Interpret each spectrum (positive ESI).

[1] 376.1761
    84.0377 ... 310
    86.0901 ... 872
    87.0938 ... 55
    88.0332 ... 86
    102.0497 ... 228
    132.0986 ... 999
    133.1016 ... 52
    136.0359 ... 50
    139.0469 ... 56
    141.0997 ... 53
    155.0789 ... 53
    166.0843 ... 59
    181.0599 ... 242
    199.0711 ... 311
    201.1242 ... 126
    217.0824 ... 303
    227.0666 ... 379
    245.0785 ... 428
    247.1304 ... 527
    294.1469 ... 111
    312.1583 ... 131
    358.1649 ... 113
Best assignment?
Precursor loses H2O to 358.1649, CH2O2 + H2O to 312.1583. No formula scored well. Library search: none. Observed at 43 s.

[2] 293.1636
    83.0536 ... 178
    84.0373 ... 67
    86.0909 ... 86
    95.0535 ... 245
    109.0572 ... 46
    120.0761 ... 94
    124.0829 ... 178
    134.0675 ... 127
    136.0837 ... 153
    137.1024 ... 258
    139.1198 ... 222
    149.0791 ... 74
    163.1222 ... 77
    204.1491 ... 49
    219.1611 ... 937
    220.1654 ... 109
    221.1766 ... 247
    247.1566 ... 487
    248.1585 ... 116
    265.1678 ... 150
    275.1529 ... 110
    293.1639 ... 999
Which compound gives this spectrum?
Precursor loses H2O to 275.1529, CO to 265.1678, CH2O2 to 247.1566, C2H2O3 to 219.1611. Low-mass fragments fit 163.1222 C10H15N2+. No formula scored well. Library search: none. Observed at 50 s.

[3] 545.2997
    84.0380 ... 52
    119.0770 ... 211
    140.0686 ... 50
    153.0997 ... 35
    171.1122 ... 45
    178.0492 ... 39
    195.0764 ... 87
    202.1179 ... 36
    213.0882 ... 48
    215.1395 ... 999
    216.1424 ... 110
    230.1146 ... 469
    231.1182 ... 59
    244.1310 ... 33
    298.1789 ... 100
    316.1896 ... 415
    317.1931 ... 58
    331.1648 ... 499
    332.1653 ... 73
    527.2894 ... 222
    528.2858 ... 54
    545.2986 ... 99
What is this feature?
Precursor loses H2O to 527.2894. Candidate ion formulas, none certain: C25H45N4O7S+ (score 0.16, explains 91%). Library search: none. Observed at 50 s.

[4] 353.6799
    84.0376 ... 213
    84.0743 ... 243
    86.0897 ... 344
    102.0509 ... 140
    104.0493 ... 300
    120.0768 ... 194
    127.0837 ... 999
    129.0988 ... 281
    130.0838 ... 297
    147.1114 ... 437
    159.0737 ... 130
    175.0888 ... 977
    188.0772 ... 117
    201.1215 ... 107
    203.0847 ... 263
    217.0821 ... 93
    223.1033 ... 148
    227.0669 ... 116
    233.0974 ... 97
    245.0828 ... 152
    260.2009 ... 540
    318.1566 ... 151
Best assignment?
Low-mass fragments fit 147.1114 C6H15N2O2+, 104.0493 C7H6N+. No formula scored well. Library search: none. Observed at 65 s.

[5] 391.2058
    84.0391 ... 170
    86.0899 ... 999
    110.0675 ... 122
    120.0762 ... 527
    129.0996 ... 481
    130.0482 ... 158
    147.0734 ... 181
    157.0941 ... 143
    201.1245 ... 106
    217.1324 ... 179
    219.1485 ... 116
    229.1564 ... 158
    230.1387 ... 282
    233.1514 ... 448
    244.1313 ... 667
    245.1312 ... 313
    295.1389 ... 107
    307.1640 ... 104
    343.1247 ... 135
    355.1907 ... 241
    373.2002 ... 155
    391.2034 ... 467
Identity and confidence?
No formula scored well. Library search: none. Observed at 71 s.

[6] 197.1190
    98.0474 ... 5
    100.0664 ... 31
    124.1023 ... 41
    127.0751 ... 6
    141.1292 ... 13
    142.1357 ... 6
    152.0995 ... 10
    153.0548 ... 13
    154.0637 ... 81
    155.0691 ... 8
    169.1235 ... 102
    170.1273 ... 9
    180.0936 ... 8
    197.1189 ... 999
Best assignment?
Precursor loses CO to 169.1235. Low-mass fragments fit 153.0548 C8H9O3+. No formula scored well. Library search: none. Observed at 90 s.

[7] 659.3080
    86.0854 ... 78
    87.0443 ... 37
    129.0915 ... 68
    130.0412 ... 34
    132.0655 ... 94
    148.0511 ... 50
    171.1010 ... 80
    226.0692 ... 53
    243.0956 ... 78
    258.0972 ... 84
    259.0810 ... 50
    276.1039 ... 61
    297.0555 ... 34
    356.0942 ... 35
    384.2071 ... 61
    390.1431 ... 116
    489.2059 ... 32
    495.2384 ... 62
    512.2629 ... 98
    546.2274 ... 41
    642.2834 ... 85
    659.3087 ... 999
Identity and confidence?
Precursor loses NH3 to 642.2834. Candidate ion formulas, none certain: C37H47N4O3S2+ (score 0.76, explains 94%); C36H43N4O8+ (score 0.15, explains 94%). The first would be C37H46N4O3S2 as [M+H]+. Under C37H47N4O3S2+: peaks explained: 642.2834 C37H44N3O3S2+, 546.2274 C36H36NS2+, 276.1039 C15H18NO2S+, 258.0972 C12H20NOS2+, 243.0956 C14H15N2S+, 226.0692 C14H12NS+, 171.1010 C9H15O3+, 148.0511 C7H6N3O+, 132.0655 C5H10NO3+, 129.0915 C7H13O2+, 87.0443 C4H7O2+. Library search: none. Observed at 91 s.

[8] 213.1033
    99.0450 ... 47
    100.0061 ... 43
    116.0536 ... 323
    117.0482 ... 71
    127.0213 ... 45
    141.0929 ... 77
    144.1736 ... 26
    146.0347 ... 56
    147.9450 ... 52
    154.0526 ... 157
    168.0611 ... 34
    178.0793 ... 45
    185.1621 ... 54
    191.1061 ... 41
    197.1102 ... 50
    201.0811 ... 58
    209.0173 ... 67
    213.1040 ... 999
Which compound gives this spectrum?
No formula scored well. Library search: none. Observed at 96 s.

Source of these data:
Source given for the study: Homo sapiens
Instrument: maXis
Setting: aerobic
Material: culture supernatant
Method: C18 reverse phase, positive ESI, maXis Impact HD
Extract: SPE, 100% methanol elution
Medium: tryptic soy broth
Strain: Staphylococcus epidermidis NIHLM001
Data set: HMP cultures full set
